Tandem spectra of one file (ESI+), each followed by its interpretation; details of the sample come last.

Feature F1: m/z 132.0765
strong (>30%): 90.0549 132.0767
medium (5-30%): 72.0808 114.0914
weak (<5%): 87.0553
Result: [M+H]+ of C4H9N3O2, probably Creatine, CN(CC(=O)O)C(=N)N. Class: Carboxylic acids and derivatives. (p = 0.83). Elutes at 0.7 min.
Ranked candidates for C4H9N3O2 [M+H]+: Creatine, CN(CC(=O)O)C(=N)N (0.83) | something else (0.17)
Peaks: 132.0767 C4H10N3O2+ (precursor) | 90.0549 C3H8NO2+ (loss of CH2N2)

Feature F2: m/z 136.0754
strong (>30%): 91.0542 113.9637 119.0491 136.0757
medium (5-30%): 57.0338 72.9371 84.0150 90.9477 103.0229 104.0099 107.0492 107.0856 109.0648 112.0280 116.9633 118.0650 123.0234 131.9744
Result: The ion is C8H10NO+. Elutes at 1.4 min.

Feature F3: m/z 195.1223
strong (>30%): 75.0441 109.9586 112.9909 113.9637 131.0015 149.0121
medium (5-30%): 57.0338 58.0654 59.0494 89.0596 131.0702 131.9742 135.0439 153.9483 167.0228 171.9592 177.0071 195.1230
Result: Best ion formula, uncertain: C8H19O5+. Some main peaks are unassigned, so the spectrum may be mixed. Elutes at 2.2 min.

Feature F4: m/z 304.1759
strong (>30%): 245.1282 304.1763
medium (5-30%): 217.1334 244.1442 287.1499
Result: [M+H]+ of C15H21N5O2; probably N=C(N)NCCCC1NC(=O)C(Cc2ccccc2)NC1=O or a near isomer. Class: Carboxylic acids and derivatives. (p = 0.74). Elutes at 2.5 min.
Ranked candidates for C15H21N5O2 [M+H]+: N=C(N)NCCCC1NC(=O)C(Cc2ccccc2)NC1=O (0.74) | something else (0.26)
Peaks: 304.1763 C15H22N5O2+ (precursor) | 287.1499 C15H19N4O2+ (loss of NH3) | 245.1282 C14H17N2O2+ (loss of CH5N3) | 244.1442 C14H18N3O+ (loss of CH4N2O) | 217.1334 C13H17N2O+ (loss of C2H5N3O)

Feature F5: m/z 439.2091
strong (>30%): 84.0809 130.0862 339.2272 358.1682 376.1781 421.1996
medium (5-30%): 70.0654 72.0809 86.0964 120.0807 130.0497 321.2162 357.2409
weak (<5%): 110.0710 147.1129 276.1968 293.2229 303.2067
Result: Neutral losses: H2O to 421.1996. Fragments with one fitting formula: 130.0862 C6H12NO2+, 130.0497 C5H8NO3+, 120.0807 C8H10N+, 86.0964 C5H12N+, 84.0809 C5H10N+, 72.0809 C4H10N+, 70.0654 C4H8N+. Candidate ion formulas, none certain: C21H32ClN4O4+ (98% of fragment height). Elutes at 2.7 min.

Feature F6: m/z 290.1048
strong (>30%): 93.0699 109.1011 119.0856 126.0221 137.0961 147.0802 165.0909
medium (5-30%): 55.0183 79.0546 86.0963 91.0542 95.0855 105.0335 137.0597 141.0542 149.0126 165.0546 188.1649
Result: Best ion formula, uncertain: C12H20NO5S+. (p = 0.80). Elutes at 2.8 min.
Peaks: 165.0909 C10H13O2+ | 165.0546 C9H9O3+ | 147.0802 C10H11O+ | 141.0542 C7H9O3+ | 137.0961 C9H13O+ | 137.0597 C8H9O2+ | 126.0221 C2H8NO3S+ | 119.0856 C9H11+ | 109.1011 C8H13+ | 105.0335 C7H5O+ | 95.0855 C7H11+ | 93.0699 C7H9+ | 91.0542 C7H7+ | 86.0963 C5H12N+ | 79.0546 C6H7+ | 55.0183 C3H3O+

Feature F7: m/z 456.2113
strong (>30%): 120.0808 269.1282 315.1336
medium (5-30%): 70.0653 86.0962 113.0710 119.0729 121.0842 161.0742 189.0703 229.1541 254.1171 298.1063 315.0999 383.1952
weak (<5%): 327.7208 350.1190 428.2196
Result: Best ion formula, uncertain: C24H30N3O6+. (p = 0.79). Elutes at 3.1 min.
Ranked candidates for C24H29N3O6 [M+H]+: Renieramide, CC(C)CC1NC(=O)C(N)Cc2ccc(O)c(c2)Oc2ccc(cc2)CC(C(=O)O)NC1=O (0.28) | something else (0.72)
Peaks: 428.2196 C23H30N3O5+ (loss of CO) | 383.1952 C22H27N2O4+ (loss of C2H3NO2) | 315.1336 C17H19N2O4+ | 298.1063 C17H16NO4+ | 269.1282 C16H17N2O2+ | 254.1171 C16H16NO2+ | 229.1541 C11H21N2O3+ | 189.0703 C15H9+ | 120.0808 C8H10N+ | 113.0710 C5H9N2O+ | 86.0962 C5H12N+ | 70.0653 C4H8N+

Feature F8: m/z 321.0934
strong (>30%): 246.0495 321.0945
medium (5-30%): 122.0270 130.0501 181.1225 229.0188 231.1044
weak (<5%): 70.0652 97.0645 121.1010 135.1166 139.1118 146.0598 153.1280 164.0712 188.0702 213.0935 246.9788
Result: Fragments with one fitting formula: 153.1280 C10H17O+, 139.1118 C9H15O+, 135.1166 C10H15+, 130.0501 C5H8NO3+, 121.1010 C9H13+, 97.0645 C6H9O+, 70.0652 C4H8N+. Elutes at 3.4 min.

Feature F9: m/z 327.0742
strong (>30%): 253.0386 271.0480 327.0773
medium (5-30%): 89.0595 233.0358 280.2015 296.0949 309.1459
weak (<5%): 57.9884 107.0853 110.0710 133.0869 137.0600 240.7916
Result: Fragments with one fitting formula: 137.0600 C8H9O2+, 110.0710 C5H8N3+, 107.0853 C8H11+, 89.0595 C4H9O2+. Elutes at 3.6 min.

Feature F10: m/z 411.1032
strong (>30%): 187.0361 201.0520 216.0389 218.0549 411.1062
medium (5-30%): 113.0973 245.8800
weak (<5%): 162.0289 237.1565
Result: Ion C20H20NaO8+, likely [M+Na]+ of C20H20O8; structure open. (p = 0.78). Elutes at 4.0 min.
Ranked candidates for C20H20O8 [M+Na]+: COc1cc(C(=O)C(CO)Oc2ccc(C=CC(=O)O)cc2OC)ccc1O (in silico) (0.13) | COC1=C(O)C=CC(C=CC(=O)O)(Oc2ccc(C=CC(=O)O)cc2OC)C1 (0.04) | something else (0.83)
Peaks: 411.1062 C20H20NaO8+ (precursor) | 218.0549 C10H11NaO4+• | 216.0389 C10H9NaO4+• | 201.0520 C10H10NaO3+ | 187.0361 C9H8NaO3+

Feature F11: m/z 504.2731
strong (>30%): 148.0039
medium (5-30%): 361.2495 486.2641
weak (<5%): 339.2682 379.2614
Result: Best ion formula, uncertain: C26H43NNaO5S+. Class: Steroids and steroid derivatives. (p = 0.58). Elutes at 4.1 min.
Ranked candidates for C26H43NO5S [M+Na]+: CC(CCC(=O)NCCS(=O)(=O)O)C1CCC2C3CC=C4CC(O)CCC4(C)C3CCC12C (0.11) | CC(CCC(=O)NCCS(=O)(=O)O)C1CCC2C3C(O)CC4CC=CCC4(C)C3CCC12C (in silico) (0.03) | CC(CCC(=O)NCCS(=O)(=O)O)C1CCC2C3CCC4CCCCC4(C)C3CC(=O)C12C (in silico) (0.03) | something else (0.83)
Peaks: 486.2641 C26H41NNaO4S+ (loss of H2O) | 148.0039 C2H7NNaO3S+

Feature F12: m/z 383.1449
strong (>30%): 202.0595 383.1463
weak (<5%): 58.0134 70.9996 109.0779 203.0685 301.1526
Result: Ion C20H24NaO6+, likely [M+Na]+ of C20H24O6; structure open. (p = 0.89). Elutes at 4.2 min.
Ranked candidates for C20H24O6 [M+Na]+: C=CCc1cc(O)c(OC(C)C(O)c2ccc(O)c(OC)c2)c(OC)c1 (in silico) (0.15) | C=CCc1cc(OC)c(OC(C)C(O)c2ccc(O)c(OC)c2)cc1O (in silico) (0.03) | C=CC(O)c1ccc(OC(C)C(O)c2ccc(O)c(OC)c2)c(OC)c1 (in silico) (0.03) | something else (0.79)
Peaks: 383.1463 C20H24NaO6+ (precursor) | 203.0685 C10H12NaO3+ | 202.0595 C10H11NaO3+•

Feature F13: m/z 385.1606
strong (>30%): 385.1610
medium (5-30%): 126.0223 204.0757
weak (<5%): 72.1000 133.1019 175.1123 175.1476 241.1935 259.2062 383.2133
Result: Best ion formula, uncertain: C20H26NaO6+. Elutes at 4.3 min.

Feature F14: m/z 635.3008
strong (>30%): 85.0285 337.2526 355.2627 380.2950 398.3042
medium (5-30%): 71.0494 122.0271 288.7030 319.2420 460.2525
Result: Fragments with one fitting formula: 85.0285 C4H5O2+, 71.0494 C4H7O+. Candidate ion formulas, none certain: C28H47N2O14+ (89% of fragment height). Elutes at 4.3 min.

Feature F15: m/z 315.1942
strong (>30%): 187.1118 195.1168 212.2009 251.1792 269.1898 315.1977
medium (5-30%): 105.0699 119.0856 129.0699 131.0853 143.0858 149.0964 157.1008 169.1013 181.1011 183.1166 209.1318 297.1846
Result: Neutral losses: H2O to 297.1846, CH2O2 to 269.1898, CH2O2 + H2O to 251.1792. Fragments with one fitting formula: 169.1013 C13H13+, 157.1008 C12H13+, 149.0964 C10H13O+, 143.0858 C11H11+, 131.0853 C10H11+, 129.0699 C10H9+, 119.0856 C9H11+, 105.0699 C8H9+. Elutes at 4.7 min.

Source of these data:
Sample origin: Nasua nasua
Mass spectrometer: Q Exactive
Method: LC-MS/MS, Q Exactive, DDA
Material: feces
Extract: 50% methanol
Project: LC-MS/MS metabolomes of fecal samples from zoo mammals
